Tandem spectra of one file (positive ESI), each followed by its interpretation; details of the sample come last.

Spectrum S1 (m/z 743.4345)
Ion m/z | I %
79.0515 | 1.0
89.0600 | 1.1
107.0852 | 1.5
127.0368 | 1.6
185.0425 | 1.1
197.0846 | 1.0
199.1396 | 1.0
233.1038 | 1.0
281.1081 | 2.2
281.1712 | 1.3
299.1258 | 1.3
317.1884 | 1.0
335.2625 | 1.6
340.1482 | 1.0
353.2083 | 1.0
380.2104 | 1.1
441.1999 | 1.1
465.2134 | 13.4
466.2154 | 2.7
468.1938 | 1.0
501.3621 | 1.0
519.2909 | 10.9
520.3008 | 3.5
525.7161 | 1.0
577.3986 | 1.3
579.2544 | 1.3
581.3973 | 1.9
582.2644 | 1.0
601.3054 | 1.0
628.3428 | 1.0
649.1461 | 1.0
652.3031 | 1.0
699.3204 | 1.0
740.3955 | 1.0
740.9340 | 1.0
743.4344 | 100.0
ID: Ion formula probably C40H64NaO11+. Eluted at 9.3 min.

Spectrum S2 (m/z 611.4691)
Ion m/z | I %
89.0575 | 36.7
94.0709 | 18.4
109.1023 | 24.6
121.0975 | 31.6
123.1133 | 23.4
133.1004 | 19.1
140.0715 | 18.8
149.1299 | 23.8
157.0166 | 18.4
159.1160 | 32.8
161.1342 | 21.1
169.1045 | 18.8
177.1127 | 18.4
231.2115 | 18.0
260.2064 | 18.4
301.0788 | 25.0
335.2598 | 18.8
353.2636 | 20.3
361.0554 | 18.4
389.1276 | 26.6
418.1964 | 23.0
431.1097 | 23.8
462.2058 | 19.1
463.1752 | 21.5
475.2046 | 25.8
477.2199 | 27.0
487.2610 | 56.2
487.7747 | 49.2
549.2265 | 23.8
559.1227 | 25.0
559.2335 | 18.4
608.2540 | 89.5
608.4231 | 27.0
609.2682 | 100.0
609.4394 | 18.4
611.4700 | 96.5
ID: Composition C39H63O5+; not identified further. A better scan would help confirm this. Much of the strong signal is not assigned to this ion. Eluted at 9.4 min.

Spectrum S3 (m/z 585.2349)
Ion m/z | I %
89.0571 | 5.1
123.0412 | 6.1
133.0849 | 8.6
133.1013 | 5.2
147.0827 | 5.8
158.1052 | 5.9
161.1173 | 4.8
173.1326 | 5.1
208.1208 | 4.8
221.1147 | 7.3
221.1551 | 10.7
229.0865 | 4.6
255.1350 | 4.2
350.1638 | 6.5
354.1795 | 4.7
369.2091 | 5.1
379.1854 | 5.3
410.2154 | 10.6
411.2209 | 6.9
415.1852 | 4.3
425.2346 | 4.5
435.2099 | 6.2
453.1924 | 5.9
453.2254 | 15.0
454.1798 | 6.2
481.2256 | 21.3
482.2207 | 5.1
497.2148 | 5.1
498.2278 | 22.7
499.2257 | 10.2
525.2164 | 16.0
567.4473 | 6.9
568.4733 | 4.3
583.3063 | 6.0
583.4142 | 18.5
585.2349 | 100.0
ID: Mass differences fit C5H8O4 to 453.1924. Small ions: 173.1326 C13H17+, 161.1173 C8H17O3+, 133.1013 C10H13+. Eluted at 9.4 min.

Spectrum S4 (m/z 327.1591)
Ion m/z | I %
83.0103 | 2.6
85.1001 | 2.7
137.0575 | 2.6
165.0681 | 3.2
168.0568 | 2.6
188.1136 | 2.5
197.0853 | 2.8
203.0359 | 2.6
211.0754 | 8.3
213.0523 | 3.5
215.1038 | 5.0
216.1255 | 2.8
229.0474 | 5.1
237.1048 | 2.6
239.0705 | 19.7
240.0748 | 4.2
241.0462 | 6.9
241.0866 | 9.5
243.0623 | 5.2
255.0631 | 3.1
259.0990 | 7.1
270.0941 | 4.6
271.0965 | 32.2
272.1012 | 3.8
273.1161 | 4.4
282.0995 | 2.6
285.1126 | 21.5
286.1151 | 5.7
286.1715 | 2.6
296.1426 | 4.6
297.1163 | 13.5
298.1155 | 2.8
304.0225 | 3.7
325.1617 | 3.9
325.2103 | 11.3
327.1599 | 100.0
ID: Mass differences fit C3H6 to 285.1126, C4H8 to 271.0965. Composition C20H23O4+; not identified further. A better scan would help confirm this. Eluted at 9.4 min.

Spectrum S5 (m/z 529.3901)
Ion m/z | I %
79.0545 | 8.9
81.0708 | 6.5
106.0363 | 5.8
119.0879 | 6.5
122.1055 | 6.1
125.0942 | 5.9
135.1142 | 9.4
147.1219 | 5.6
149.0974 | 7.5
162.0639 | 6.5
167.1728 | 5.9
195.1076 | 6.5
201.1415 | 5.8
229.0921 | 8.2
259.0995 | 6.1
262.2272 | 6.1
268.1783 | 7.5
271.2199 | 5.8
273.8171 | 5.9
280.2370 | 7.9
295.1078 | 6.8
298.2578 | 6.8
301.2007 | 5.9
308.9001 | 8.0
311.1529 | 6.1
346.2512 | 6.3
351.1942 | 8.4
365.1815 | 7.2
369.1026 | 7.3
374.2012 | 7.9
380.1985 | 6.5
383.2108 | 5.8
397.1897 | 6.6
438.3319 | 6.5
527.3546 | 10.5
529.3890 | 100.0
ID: Ion formula probably C33H53O5+. A better scan would help confirm this. Eluted at 9.2 min.

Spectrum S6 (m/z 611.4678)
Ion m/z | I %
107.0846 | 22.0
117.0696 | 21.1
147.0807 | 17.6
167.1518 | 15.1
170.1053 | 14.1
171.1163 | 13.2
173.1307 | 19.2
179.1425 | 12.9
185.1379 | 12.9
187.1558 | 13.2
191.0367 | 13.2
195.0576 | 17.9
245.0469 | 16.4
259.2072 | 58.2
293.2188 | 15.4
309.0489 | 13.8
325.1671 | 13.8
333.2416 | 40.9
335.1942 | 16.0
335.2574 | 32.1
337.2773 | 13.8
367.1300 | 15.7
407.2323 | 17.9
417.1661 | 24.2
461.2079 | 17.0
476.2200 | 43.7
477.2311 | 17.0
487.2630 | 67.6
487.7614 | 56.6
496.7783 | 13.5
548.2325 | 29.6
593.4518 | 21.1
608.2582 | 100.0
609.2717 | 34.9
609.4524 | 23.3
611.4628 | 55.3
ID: Small ions: 171.1163 C13H15+, 117.0696 C9H9+. Eluted at 9.4 min.

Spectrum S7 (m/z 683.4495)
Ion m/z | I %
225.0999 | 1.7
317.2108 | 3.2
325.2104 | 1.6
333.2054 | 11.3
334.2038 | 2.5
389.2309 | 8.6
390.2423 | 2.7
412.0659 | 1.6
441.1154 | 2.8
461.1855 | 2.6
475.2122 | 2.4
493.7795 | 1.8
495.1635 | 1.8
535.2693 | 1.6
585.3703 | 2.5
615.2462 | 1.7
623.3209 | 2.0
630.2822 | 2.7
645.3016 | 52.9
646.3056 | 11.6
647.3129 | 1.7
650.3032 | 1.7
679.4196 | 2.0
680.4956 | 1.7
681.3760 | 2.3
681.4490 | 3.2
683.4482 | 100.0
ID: Ion formula probably C39H64NaO8+. A better scan would help confirm this. Eluted at 9.5 min.

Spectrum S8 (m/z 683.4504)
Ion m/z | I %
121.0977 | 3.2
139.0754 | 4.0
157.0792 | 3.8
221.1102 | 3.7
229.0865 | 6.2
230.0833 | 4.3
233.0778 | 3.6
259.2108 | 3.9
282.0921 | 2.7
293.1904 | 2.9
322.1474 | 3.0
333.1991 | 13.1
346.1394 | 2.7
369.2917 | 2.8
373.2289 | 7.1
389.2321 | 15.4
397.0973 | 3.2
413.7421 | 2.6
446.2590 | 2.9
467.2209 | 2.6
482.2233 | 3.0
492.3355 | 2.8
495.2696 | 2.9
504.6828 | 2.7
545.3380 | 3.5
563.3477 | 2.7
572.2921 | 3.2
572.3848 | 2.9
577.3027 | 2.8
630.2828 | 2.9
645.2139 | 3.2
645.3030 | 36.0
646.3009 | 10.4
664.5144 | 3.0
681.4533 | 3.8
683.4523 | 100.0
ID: Ion formula probably C39H64NaO8+. A better scan would help confirm this. Eluted at 9.5 min.

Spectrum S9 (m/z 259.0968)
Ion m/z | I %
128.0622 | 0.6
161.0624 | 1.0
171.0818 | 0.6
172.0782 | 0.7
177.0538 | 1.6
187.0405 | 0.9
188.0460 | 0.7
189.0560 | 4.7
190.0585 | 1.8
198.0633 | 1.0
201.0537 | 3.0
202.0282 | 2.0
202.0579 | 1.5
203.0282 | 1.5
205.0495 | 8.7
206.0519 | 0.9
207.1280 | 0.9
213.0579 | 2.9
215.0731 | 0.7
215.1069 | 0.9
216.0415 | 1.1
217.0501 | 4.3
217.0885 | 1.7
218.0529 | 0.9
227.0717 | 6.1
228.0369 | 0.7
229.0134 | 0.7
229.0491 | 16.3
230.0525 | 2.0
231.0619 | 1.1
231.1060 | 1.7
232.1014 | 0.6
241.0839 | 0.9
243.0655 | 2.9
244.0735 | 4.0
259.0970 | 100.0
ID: Mass differences fit C3H6 to 217.0501. Composition C15H15O4+; not identified further. A better scan would help confirm this. Eluted at 9.5 min.

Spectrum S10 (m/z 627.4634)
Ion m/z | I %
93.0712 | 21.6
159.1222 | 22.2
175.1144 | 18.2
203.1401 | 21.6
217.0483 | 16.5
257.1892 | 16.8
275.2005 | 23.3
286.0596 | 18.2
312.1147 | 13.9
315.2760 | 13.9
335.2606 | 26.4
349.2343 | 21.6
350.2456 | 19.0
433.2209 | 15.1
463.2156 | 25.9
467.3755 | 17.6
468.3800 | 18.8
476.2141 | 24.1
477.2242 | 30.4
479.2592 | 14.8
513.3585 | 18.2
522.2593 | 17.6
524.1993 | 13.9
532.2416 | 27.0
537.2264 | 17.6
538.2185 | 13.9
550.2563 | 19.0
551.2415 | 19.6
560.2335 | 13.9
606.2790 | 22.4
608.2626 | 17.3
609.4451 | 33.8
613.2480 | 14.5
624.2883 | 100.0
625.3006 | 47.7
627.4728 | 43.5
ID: Ion formula probably C39H63O6+. A better scan would help confirm this. Much of the strong signal is not assigned to this ion. Eluted at 9.5 min.

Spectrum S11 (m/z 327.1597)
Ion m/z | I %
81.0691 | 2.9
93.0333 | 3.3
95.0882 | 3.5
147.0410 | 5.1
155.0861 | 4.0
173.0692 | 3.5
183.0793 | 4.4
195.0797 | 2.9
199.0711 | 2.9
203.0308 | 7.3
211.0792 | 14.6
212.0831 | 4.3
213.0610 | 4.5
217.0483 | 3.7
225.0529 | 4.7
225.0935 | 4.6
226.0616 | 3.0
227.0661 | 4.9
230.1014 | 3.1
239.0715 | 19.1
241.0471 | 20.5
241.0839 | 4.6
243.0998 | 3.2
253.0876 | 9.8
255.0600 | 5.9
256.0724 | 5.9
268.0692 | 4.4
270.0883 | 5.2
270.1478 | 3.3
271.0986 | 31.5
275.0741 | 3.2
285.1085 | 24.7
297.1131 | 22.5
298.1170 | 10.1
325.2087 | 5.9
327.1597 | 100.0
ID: Composition C20H23O4+; not identified further. A better scan would help confirm this. Eluted at 9.4 min.

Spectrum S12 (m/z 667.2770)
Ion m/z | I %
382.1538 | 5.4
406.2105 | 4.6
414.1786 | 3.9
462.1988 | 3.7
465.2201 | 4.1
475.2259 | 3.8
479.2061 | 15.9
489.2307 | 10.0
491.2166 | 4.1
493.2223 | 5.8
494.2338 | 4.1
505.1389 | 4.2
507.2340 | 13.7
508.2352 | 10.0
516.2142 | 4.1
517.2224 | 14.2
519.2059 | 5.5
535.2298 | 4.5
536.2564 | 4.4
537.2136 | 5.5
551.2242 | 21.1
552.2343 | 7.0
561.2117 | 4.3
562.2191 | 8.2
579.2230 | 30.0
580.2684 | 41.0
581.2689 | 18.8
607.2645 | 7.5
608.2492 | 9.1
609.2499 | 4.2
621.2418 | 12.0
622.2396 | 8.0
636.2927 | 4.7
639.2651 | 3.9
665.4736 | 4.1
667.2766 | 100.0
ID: Ion formula probably C37H39N4O8+. Eluted at 9.4 min.

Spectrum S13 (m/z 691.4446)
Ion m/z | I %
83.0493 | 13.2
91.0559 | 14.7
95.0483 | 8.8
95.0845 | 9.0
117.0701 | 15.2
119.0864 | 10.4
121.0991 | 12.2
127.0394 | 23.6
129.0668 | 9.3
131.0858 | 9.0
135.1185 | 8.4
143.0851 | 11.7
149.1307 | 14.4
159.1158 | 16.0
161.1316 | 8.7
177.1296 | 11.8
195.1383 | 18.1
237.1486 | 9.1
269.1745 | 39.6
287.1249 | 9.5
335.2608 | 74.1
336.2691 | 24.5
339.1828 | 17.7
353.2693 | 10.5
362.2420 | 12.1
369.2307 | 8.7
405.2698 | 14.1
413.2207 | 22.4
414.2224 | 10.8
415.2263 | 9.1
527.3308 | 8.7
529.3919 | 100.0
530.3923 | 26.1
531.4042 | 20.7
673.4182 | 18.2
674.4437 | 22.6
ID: Mass differences fit C6H10O5 to 529.3919. Small ions: 161.1316 C12H17+, 143.0851 C11H11+, 131.0858 C10H11+, 127.0394 C6H7O3+, 117.0701 C9H9+, 83.0493 C5H7O+. Eluted at 9.2 min.

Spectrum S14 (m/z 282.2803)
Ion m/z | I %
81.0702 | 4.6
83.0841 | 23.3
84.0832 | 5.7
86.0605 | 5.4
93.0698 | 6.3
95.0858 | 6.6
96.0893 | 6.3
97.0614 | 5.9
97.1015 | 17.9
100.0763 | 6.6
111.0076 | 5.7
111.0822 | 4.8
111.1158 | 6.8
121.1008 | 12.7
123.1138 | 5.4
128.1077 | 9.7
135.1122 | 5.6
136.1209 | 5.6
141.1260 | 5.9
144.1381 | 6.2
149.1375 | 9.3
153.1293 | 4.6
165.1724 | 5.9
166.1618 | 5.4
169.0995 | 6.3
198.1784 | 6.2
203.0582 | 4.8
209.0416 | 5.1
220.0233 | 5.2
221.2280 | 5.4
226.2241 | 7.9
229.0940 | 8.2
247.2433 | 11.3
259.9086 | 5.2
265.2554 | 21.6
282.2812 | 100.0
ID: Mass differences fit H2O + NH3 to 247.2433. Small ions: 128.1077 C7H14NO+, 100.0763 C5H10NO+, 97.1015 C7H13+, 95.0858 C7H11+, 86.0605 C4H8NO+, 81.0702 C6H9+. Eluted at 9.3 min.

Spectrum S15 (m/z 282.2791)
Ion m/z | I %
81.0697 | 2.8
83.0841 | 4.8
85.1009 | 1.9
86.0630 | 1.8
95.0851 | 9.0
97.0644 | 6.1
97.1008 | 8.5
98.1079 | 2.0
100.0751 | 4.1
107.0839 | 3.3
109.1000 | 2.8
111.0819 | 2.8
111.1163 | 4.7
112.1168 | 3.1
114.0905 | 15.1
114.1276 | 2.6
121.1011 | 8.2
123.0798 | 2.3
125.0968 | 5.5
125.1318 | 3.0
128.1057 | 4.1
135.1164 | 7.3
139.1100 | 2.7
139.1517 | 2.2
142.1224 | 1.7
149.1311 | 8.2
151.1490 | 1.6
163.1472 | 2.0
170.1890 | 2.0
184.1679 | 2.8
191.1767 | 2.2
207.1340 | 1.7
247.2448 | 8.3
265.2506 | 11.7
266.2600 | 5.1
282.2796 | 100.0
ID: A weak lead: FA 18:1 amide, C18H35NO, [M+H]+. Eluted at 9.3 min.

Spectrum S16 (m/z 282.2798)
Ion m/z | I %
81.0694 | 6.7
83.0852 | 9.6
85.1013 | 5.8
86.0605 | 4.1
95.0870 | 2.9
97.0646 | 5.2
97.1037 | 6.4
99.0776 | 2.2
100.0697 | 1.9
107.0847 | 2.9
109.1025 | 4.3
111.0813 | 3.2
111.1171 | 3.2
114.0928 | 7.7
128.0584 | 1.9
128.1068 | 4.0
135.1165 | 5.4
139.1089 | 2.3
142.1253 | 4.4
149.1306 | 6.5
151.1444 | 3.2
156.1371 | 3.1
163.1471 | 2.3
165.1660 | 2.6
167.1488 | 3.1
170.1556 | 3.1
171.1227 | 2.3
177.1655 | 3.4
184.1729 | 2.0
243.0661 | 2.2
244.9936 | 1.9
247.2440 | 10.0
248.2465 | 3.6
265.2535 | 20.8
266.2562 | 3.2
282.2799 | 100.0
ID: Mass differences fit NH3 to 265.2535. C18H36NO+; most likely C18H35NO as [M+H]+. No structure assigned. Eluted at 9.3 min.

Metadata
Organism or sample type: Citrus sinensis
Mass spectrometer: maXis 4G
Preparation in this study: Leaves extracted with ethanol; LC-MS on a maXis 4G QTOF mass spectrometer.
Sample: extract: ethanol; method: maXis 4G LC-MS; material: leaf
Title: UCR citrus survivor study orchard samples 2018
